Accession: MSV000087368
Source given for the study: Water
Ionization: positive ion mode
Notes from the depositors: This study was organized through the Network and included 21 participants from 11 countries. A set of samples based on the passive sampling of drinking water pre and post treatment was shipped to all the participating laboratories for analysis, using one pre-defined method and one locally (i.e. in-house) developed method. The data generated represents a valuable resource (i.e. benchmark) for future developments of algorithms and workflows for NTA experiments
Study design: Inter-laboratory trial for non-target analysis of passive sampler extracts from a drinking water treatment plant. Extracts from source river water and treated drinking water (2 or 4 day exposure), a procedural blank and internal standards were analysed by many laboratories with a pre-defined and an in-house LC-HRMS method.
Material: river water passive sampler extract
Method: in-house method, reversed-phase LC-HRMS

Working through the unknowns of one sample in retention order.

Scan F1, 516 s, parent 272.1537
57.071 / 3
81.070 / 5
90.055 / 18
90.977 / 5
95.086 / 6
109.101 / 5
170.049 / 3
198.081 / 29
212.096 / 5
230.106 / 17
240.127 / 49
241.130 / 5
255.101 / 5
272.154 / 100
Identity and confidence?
Mass differences fit CH4O to 240.127, C3H6 to 230.106. [M+H]+ of C11H21N5OS; probably Methoprotryne, COCCCNc1nc(NC(C)C)nc(SC)n1 or a near isomer. Likely class: Triazines. Confidence 0.87.
Possible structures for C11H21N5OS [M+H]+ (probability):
  Methoprotryne, COCCCNc1nc(NC(C)C)nc(SC)n1: 0.49
  not listed: 0.51

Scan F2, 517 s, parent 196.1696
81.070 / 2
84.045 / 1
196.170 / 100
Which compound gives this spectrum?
Ion formula C12H22NO+; adduct and structure open. Confidence 0.99.
Possible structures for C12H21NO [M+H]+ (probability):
  N-prop-2-ynylnonanamide, C#CCNC(=O)CCCCCCCC: 0.07
  CCCCCC=CCC1CCC(=O)N1 (in silico): 0.03
  not listed: 0.90

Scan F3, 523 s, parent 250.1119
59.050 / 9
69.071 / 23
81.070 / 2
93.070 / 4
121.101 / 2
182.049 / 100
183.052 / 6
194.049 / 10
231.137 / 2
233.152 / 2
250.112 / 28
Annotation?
Mass differences fit C5H8 to 182.049. [M+H]+ of C11H15N5S; best candidate, uncertain: N-(3-methylbut-2-enyl)-2-methylsulfanyl-7H-purin-6-amine, CSc1nc(NCC=C(C)C)c2[nH]cnc2n1. Confidence 0.58.
Possible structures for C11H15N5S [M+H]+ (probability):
  N-(3-methylbut-2-enyl)-2-methylsulfanyl-7H-purin-6-amine, CSc1nc(NCC=C(C)C)c2[nH]cnc2n1: 0.58
  not listed: 0.42

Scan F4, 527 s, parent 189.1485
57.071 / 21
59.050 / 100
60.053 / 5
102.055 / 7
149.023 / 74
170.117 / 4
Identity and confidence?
Best ion formula, uncertain: C10H21O3+. This spectrum alone may not be enough to confirm it. Confidence 0.56.

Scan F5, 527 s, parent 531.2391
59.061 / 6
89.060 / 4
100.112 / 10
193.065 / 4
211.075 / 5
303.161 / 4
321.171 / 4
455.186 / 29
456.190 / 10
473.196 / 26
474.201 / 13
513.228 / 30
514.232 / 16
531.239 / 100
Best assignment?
Mass differences fit H2O to 513.228. Likely formula C33H30N4O3 ([M+H]+, ion C33H31N4O3+). Likely class: Benzimidazoles. Confidence 0.77.
Possible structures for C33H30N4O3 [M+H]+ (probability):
  CCC(O)c1nc2c(C)cc(-c3nc4ccccc4n3C)cc2n1Cc1ccc(-c2ccccc2C(=O)O)cc1 (in silico): 0.07
  Cc1cc(-c2nc3ccccc3n2C)cc2c1nc(C(C)(C)O)n2Cc1ccc(-c2ccccc2C(=O)O)cc1 (in silico): 0.04
  not listed: 0.89

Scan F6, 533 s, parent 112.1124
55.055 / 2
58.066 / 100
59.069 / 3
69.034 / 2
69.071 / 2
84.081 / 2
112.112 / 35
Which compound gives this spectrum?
Best ion formula, uncertain: C7H14N+. This spectrum alone may not be enough to confirm it. Confidence 0.60.
Possible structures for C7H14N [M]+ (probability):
  1,1-dimethyl-3,6-dihydro-2H-pyridin-1-ium, C[N+]1(C)CC=CCC1: 0.22
  not listed: 0.78

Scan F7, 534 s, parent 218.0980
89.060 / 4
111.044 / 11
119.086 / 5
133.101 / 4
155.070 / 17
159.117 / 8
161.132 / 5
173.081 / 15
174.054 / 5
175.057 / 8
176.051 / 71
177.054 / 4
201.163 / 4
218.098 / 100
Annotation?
Mass differences fit C3H6 to 176.051. Small ions: 159.117 C12H15+, 119.086 C9H11+, 89.060 C4H9O2+. Formula: undetermined. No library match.

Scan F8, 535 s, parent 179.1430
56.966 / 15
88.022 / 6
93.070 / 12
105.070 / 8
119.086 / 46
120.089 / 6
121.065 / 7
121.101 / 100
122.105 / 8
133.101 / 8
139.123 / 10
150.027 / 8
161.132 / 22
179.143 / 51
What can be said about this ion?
Mass differences fit H2O to 161.132. Likely formula C12H18O ([M+H]+, ion C12H19O+). Confidence 0.81.

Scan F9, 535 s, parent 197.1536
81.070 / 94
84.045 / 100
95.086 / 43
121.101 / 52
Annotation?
Ion formula C12H21O2+; adduct and structure open. Confidence 0.99.

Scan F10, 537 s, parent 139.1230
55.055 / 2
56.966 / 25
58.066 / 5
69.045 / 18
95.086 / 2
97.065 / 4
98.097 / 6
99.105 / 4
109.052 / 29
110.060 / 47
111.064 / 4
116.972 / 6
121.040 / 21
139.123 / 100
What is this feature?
Best ion formula, uncertain: C8H15N2+. This spectrum alone may not be enough to confirm it.

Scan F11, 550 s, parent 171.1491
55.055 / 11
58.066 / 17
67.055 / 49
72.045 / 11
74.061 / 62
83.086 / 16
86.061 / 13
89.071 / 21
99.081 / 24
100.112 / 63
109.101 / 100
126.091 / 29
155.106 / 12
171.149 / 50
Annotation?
Mass differences fit C2H7N to 126.091. Likely formula C9H18N2O ([M+H]+, ion C9H19N2O+). Confidence 0.85.

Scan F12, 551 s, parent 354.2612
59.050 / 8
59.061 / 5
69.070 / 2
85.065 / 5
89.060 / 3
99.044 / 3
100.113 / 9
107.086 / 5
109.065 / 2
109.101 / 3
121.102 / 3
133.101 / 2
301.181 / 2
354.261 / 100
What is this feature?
Best ion formula, uncertain: C18H37NNaO4+. This ion alone may not settle the call. Confidence 0.75.

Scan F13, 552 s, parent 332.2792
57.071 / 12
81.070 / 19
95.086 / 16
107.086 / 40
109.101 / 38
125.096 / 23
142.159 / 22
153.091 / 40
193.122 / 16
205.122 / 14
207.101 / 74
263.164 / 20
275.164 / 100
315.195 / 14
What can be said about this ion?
Best ion formula, uncertain: C18H38NO4+. Confidence 0.77.

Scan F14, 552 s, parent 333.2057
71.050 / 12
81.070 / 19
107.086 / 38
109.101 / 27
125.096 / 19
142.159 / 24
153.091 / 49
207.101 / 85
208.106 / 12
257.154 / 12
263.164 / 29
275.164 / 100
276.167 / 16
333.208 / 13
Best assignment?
[M+H]+ of C20H28O4; a weak lead is Cannabichromanon, CCCCCc1cc(O)c2c(c1)OC(C)(C)C(CCC(C)=O)C2=O or something close to it. Likely class: Benzopyrans. Confidence 0.52.
Possible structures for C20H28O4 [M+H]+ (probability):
  Cannabichromanon, CCCCCc1cc(O)c2c(c1)OC(C)(C)C(CCC(C)=O)C2=O: 0.45
  not listed: 0.55

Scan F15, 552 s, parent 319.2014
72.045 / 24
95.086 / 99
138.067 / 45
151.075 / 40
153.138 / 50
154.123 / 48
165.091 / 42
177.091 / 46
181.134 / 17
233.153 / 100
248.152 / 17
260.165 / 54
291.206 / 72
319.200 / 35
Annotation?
Mass differences fit CO to 291.206. [M+H]+ of C18H26N2O3; best candidate, uncertain: COc1ccc(C(C#N)(CCCN(C)C=O)C(C)C)cc1OC. Confidence 0.66.
Possible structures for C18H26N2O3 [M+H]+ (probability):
  COc1ccc(C(C#N)(CCCN(C)C=O)C(C)C)cc1OC: 0.66
  not listed: 0.34
